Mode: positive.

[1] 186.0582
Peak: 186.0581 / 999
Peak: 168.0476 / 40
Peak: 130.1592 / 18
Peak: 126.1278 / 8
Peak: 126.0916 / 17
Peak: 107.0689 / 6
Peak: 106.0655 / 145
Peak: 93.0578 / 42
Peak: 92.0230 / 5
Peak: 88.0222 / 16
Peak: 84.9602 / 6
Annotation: Best ion formula, uncertain: C8H12NO2S+. (p = 0.62). Retention time: 1257 s.
Annotated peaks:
  88.0222 C3H6NS+ loss of C5H6O2
  93.0578 C6H7N+•
  106.0655 C7H8N+ loss of CH4O2S
  126.0916 C7H12NO+ loss of COS
  168.0476 C8H10NOS+ loss of H2O
  186.0581 C8H12NO2S+ precursor

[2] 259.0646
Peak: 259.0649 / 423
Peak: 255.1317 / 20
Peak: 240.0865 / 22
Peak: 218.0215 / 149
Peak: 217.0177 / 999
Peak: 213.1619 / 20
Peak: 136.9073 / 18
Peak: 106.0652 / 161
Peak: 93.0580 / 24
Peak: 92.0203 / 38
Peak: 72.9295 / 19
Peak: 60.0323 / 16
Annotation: Precursor loses C3H6 to 217.0177. Small ions: 106.0652 C7H8N+. No confident formula. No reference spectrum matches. Retention time: 1258 s.

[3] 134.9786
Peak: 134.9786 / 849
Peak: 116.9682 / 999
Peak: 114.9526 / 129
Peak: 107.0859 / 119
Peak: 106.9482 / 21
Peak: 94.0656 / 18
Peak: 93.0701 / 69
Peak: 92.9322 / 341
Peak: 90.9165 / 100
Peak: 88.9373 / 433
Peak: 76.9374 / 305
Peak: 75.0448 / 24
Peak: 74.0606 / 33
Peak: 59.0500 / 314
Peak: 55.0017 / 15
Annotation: Likely inorganic or metal-containing ion. (p = 0.80). Retention time: 1259 s.

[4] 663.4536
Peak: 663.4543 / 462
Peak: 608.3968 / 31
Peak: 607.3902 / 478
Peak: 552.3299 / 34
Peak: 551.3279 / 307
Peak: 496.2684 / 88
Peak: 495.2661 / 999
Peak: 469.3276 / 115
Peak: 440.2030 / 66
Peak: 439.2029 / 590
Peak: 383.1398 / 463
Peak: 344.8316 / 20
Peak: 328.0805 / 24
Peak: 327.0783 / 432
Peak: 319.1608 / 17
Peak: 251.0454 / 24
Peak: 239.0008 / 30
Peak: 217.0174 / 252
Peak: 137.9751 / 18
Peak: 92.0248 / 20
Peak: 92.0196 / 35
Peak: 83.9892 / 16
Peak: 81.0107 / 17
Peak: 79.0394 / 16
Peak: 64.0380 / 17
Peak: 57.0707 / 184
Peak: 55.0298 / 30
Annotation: Likely Tris(2,4-di-tert-butylphenyl)phosphate, CC(C)(C)c1ccc(OP(=O)(Oc2ccc(C(C)(C)C)cc2C(C)(C)C)Oc2ccc(C(C)(C)C)cc2C(C)(C)C)c(C(C)(C)C)c1 or a close isomer (C42H63O4P, [M+H]+). Retention time: 1260 s.

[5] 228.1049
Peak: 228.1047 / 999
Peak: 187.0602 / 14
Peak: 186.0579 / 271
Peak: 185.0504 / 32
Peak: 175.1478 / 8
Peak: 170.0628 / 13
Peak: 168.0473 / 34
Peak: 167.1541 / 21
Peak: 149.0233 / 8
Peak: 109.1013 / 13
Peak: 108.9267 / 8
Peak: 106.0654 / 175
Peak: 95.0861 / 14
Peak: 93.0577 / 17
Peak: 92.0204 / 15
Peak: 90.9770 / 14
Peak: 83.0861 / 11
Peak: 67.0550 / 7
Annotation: Best ion formula, uncertain: C11H18NO2S+. This spectrum alone may not be enough to confirm it. (p = 0.79). Retention time: 1261 s.
Annotated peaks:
  95.0861 C7H11+ loss of C4H7NO2S
  106.0654 C7H8N+ loss of C4H10O2S
  109.1013 C8H13+ loss of C3H5NO2S
  168.0473 C8H10NOS+ loss of C3H8O
  185.0504 C8H11NO2S+•
  186.0579 C8H12NO2S+ loss of C3H6
  228.1047 C11H18NO2S+ precursor

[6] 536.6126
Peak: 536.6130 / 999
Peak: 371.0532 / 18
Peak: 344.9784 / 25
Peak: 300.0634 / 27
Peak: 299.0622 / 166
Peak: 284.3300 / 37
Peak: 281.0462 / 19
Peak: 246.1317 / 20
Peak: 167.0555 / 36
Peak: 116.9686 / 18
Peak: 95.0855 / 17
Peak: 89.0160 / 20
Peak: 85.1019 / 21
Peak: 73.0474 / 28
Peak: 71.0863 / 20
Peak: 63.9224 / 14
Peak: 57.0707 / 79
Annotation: Composition C37H78N+; not identified further. Retention time: 1262 s.

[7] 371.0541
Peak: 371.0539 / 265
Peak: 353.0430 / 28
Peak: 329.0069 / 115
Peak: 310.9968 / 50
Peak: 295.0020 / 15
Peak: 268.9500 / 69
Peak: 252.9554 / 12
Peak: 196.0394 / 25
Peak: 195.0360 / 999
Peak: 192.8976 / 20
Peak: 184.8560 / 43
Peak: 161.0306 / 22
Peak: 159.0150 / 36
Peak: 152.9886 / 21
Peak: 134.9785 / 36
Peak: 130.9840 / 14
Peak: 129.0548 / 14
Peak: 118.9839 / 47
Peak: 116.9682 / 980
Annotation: Likely metal adduct ion. (p = 0.78). Retention time: 1262 s.

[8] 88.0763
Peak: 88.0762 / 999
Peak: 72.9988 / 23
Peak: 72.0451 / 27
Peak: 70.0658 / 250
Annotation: Composition C4H10NO+; not identified further. (p = 0.92). Retention time: 1263 s.
Annotated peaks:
  70.0658 C4H8N+ loss of H2O
  72.0451 C3H6NO+ loss of CH4
  88.0762 C4H10NO+ precursor
Chance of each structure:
  0.28 Diethanolamine, OCCNCCO as [M+H-H2O]+
  0.05 1,2-dimethylaziridin-2-ol, CN1CC1(C)O as [M+H]+
  0.04 2-(1-Aziridinyl)ethanol, OCCN1CC1 as [M+H]+
  0.63 something else

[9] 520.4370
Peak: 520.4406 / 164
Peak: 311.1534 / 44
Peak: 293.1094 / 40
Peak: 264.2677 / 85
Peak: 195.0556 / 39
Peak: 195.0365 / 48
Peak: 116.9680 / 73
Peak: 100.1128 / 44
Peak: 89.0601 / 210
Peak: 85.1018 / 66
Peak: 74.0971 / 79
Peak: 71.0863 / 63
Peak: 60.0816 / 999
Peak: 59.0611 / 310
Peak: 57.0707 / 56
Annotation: Small ions: 89.0601 C4H9O2+, 85.1018 C6H13+, 74.0971 C4H12N+. Possible markers: 89.0601 (polyethylene glycol unit). No confident formula. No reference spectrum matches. Retention time: 1264 s.

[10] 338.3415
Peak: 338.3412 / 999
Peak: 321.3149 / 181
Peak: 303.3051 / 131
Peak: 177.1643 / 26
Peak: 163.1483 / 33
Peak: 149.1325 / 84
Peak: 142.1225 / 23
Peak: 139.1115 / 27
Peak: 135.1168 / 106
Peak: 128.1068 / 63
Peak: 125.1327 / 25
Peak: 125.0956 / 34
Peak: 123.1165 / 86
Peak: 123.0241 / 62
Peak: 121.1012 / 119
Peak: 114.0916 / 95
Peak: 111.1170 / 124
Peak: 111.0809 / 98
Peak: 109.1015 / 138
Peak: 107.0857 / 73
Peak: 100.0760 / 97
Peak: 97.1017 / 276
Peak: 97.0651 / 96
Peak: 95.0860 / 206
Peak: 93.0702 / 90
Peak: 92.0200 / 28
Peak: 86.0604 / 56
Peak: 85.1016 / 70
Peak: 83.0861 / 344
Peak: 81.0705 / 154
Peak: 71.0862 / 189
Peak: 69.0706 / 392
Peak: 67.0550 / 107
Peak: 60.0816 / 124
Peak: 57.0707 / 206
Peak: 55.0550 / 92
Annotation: Ion C22H44NO+, likely [M+H]+ of C22H43NO; structure open. (p = 0.93). Retention time: 1266 s.
Annotated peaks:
  55.0550 C4H7+
  57.0707 C4H9+
  60.0816 C3H10N+
  67.0550 C5H7+
  69.0706 C5H9+
  71.0862 C5H11+
  81.0705 C6H9+
  83.0861 C6H11+
  85.1016 C6H13+
  86.0604 C4H8NO+
  93.0702 C7H9+
  95.0860 C7H11+
  97.0651 C6H9O+
  97.1017 C7H13+
  100.0760 C5H10NO+
  107.0857 C8H11+
  109.1015 C8H13+
  111.0809 C7H11O+
  111.1170 C8H15+
  114.0916 C6H12NO+
  121.1012 C9H13+
  123.1165 C9H15+
  125.0956 C8H13O+
  125.1327 C9H17+
  128.1068 C7H14NO+
  135.1168 C10H15+
  139.1115 C9H15O+ loss of C13H29N
  142.1225 C8H16NO+ loss of C14H28
  149.1325 C11H17+ loss of C11H27NO
  163.1483 C12H19+ loss of C10H25NO
  177.1643 C13H21+ loss of C9H23NO
  303.3051 C22H39+ loss of H2O + NH3
  338.3412 C22H44NO+ precursor

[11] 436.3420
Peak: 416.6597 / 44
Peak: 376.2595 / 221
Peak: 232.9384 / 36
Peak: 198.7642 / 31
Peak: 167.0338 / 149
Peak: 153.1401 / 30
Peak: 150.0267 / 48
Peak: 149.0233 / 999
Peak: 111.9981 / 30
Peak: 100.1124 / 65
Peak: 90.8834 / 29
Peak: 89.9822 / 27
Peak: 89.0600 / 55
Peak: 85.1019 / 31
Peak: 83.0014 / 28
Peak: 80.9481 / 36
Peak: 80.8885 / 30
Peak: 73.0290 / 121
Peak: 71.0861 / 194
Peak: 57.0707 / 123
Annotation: [M+NH4]+ of C26H42O4; a weak lead is Diisononyl phthalate, CC(C)CCCCCCOC(=O)c1ccccc1C(=O)OCCCCCCC(C)C or something close to it. Likely class: Benzene and substituted derivatives. (p = 0.53). Retention time: 1266 s.
Annotated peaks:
  57.0707 C4H9+
  71.0861 C5H11+
  73.0290 C3H5O2+
  149.0233 C8H5O3+
  167.0338 C8H7O4+
Chance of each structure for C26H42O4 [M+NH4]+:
  0.53 Diisononyl phthalate, CC(C)CCCCCCOC(=O)c1ccccc1C(=O)OCCCCCCC(C)C
  0.04 Dinonyl phthalate, CCCCCCCCCOC(=O)c1ccccc1C(=O)OCCCCCCCCC
  0.43 something else

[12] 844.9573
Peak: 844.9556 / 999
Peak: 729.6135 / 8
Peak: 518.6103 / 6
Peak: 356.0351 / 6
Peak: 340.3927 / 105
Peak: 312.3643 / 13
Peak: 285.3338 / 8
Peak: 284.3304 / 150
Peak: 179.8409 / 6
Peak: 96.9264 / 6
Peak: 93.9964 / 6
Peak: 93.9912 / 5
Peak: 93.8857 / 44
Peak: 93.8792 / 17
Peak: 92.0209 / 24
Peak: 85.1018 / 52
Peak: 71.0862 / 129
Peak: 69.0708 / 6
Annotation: Small ions: 85.1018 C6H13+, 71.0862 C5H11+. No confident formula. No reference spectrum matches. Retention time: 1269 s.

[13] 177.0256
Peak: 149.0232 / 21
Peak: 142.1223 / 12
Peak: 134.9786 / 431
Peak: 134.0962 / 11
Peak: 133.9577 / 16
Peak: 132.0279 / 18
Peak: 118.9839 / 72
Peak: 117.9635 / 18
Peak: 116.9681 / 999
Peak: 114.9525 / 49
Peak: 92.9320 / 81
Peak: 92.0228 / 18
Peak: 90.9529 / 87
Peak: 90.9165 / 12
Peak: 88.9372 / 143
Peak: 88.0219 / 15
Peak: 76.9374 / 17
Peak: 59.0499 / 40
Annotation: Likely inorganic or metal-containing ion. (p = 0.80). Retention time: 1269 s.

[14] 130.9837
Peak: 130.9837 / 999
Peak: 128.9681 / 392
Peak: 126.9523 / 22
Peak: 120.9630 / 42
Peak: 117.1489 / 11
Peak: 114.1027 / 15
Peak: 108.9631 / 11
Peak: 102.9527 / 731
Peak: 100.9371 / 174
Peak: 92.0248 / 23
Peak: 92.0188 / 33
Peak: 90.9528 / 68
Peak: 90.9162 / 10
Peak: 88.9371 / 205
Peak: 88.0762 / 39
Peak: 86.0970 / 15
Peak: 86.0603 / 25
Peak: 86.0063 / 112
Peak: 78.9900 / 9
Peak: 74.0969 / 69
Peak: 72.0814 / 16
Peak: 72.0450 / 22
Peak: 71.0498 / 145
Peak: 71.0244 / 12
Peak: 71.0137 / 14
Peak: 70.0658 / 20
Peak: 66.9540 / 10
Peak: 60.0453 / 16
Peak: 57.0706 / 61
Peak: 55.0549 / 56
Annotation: Precursor loses C2H4 to 102.9527, C3H6 to 88.9371. No confident formula. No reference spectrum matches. Retention time: 1270 s.

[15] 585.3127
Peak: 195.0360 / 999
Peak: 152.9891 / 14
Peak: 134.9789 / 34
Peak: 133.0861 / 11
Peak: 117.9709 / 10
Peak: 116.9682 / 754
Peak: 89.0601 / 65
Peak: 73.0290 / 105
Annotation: Small ions: 89.0601 C4H9O2+, 73.0290 C3H5O2+. No confident formula. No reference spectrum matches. Retention time: 1271 s.

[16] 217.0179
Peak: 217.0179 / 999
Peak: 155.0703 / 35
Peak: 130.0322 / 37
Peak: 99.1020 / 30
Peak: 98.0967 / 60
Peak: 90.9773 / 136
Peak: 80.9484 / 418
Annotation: Likely inorganic or metal-containing ion. (p = 0.80). Retention time: 1272 s.

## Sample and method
Organism: Homo sapiens
MS platform: Q-Exactive MS
Study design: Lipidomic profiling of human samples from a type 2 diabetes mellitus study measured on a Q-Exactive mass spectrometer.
Data set: Lipidomic data of type 2 diabetes mellitus collected via Q-Exactive MS
Repository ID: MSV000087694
